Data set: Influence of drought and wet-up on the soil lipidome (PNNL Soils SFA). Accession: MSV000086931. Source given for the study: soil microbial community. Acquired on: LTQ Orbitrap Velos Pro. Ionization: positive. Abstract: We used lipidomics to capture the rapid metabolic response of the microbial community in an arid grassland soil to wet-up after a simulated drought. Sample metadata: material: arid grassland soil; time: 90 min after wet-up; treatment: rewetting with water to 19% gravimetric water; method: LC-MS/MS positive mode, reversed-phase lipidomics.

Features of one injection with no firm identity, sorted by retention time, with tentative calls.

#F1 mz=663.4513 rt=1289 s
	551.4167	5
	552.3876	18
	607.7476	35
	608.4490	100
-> The ion is C42H64O4P+. A better scan would help confirm this. Some main peaks are unassigned, so the spectrum may be mixed.

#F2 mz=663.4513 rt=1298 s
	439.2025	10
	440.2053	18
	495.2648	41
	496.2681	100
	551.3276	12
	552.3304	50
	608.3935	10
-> The ion is C42H64O4P+. Some main peaks are unassigned, so the spectrum may be mixed.

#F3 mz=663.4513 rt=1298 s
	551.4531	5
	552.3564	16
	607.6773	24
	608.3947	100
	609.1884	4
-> Best ion formula, uncertain: C42H64O4P+. A better scan would help confirm this.
Peak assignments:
  608.3947: C38H57O4P+•
Ranked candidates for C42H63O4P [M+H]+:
  20% Tris(2,4-di-tert-butylphenyl)phosphate, CC(C)(C)c1ccc(OP(=O)(Oc2ccc(C(C)(C)C)cc2C(C)(C)C)Oc2ccc(C(C)(C)C)cc2C(C)(C)C)c(C(C)(C)C)c1
  80% other

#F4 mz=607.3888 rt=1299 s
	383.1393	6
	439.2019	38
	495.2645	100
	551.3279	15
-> Ion C38H56O4P+, likely [M+H]+ of C38H55O4P; structure open. Class: Organic phosphoric acids and derivatives.
Peak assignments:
  551.3279: C34H48O4P+
  495.2645: C30H40O4P+
  439.2019: C26H32O4P+
  383.1393: C22H24O4P+
Ranked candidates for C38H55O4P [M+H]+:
  16% CC(C)(C)c1ccc(OP(=O)(Oc2ccc(C(C)(C)C)cc2C(C)(C)C)Oc2ccc(C(C)(C)C)cc2C(C)(C)C)cc1 (in silico)
  4% (2-tert-butylphenyl) bis(2,4-ditert-butylphenyl) phosphate, CC(C)(C)c1ccc(OP(=O)(Oc2ccccc2C(C)(C)C)Oc2ccc(C(C)(C)C)cc2C(C)(C)C)c(C(C)(C)C)c1
  80% other

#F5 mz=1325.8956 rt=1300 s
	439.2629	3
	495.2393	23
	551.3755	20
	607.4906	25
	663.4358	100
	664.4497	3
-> Best ion formula, uncertain: C84H127O8P2+. Another ion of the same compound would help confirm this. Some main peaks are unassigned, so the spectrum may be mixed.

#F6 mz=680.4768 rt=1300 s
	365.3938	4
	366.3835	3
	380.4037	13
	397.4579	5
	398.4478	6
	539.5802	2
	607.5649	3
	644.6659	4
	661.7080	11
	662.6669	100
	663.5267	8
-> Best ion formula, uncertain: C42H67NO4P+. Another ion of the same compound would help confirm this. Some main peaks are unassigned, so the spectrum may be mixed.

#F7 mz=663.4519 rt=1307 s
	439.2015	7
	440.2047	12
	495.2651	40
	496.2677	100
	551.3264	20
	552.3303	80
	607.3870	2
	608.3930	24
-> The ion is C42H64O4P+. Some main peaks are unassigned, so the spectrum may be mixed.

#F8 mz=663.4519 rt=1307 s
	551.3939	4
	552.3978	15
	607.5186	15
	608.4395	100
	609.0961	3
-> The ion is C42H64O4P+. A better scan would help confirm this.

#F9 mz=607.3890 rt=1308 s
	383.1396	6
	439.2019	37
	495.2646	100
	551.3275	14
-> Ion C38H56O4P+, likely [M+H]+ of C38H55O4P; structure open. Class: Organic phosphoric acids and derivatives.
Peak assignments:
  551.3275: C34H48O4P+
  495.2646: C30H40O4P+
  439.2019: C26H32O4P+
  383.1396: C22H24O4P+
Ranked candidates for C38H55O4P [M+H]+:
  16% CC(C)(C)c1ccc(OP(=O)(Oc2ccc(C(C)(C)C)cc2C(C)(C)C)Oc2ccc(C(C)(C)C)cc2C(C)(C)C)cc1 (in silico)
  4% (2-tert-butylphenyl) bis(2,4-ditert-butylphenyl) phosphate, CC(C)(C)c1ccc(OP(=O)(Oc2ccccc2C(C)(C)C)Oc2ccc(C(C)(C)C)cc2C(C)(C)C)c(C(C)(C)C)c1
  80% other

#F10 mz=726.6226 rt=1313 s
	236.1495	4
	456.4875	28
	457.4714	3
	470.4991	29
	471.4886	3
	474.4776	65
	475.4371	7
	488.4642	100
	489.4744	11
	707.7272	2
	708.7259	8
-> Ion C43H84NO7+, likely [M+H]+ of C43H83NO7; structure open. A better scan would help confirm this.
Peak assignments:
  488.4642: C29H62NO4+

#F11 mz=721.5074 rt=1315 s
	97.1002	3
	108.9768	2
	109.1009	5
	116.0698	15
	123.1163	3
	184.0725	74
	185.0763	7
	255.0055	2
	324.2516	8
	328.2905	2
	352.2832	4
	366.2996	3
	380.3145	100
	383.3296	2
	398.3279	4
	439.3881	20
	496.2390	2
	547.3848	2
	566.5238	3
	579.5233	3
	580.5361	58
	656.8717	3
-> Small ions: 116.0698 C5H10NO2+, 109.1009 C8H13+.

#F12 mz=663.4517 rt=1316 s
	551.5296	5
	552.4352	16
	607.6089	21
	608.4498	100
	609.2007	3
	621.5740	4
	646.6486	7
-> The ion is C42H64O4P+. A better scan would help confirm this. Some main peaks are unassigned, so the spectrum may be mixed.

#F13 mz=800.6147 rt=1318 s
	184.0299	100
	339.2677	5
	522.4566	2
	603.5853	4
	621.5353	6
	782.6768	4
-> Best ion formula, uncertain: C45H87NO8P+. A better scan would help confirm this.
Peak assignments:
  621.5353: C39H74O3P+
  339.2677: C24H35O+

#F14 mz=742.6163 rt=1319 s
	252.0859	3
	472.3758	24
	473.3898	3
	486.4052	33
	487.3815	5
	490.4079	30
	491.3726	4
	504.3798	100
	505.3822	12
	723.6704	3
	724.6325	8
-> The ion is C43H84NO8+. A better scan would help confirm this. Some main peaks are unassigned, so the spectrum may be mixed.

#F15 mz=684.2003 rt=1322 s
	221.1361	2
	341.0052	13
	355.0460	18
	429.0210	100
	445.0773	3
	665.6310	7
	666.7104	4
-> Likely siloxane background ion. A better scan would help confirm this.

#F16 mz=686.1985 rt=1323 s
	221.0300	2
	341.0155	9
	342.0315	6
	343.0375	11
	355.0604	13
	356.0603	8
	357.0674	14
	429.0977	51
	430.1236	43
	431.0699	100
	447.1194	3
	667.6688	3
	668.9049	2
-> Likely siloxane background ion. A better scan would help confirm this.

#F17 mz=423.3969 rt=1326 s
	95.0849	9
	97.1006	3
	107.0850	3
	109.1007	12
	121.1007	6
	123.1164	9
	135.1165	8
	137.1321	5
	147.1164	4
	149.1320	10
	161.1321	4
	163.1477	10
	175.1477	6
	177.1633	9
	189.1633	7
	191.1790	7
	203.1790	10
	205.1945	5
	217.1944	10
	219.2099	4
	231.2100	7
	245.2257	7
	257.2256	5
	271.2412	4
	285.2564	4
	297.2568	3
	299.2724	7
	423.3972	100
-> Best ion formula, uncertain: C31H51+.
Peak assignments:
  423.3972: C31H51+ (precursor)
  299.2724: C22H35+
  297.2568: C22H33+
  285.2564: C21H33+
  271.2412: C20H31+
  257.2256: C19H29+
  245.2257: C18H29+
  231.2100: C17H27+
  219.2099: C16H27+
  217.1944: C16H25+
  205.1945: C15H25+
  203.1790: C15H23+
  191.1790: C14H23+
  189.1633: C14H21+
  177.1633: C13H21+
  175.1477: C13H19+
  163.1477: C12H19+
  161.1321: C12H17+
  149.1320: C11H17+
  147.1164: C11H15+
  137.1321: C10H17+
  135.1165: C10H15+
  123.1164: C9H15+
  121.1007: C9H13+
  109.1007: C8H13+
  107.0850: C8H11+
  97.1006: C7H13+
  95.0849: C7H11+

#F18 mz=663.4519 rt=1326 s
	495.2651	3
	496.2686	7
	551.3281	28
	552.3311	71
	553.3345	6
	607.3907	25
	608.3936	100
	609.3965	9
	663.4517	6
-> Ion C42H64O4P+, likely [M+H]+ of C42H63O4P; structure open.

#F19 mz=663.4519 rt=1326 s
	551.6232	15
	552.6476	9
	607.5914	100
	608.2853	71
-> Best ion formula, uncertain: C42H64O4P+. A better scan would help confirm this. Some main peaks are unassigned, so the spectrum may be mixed.
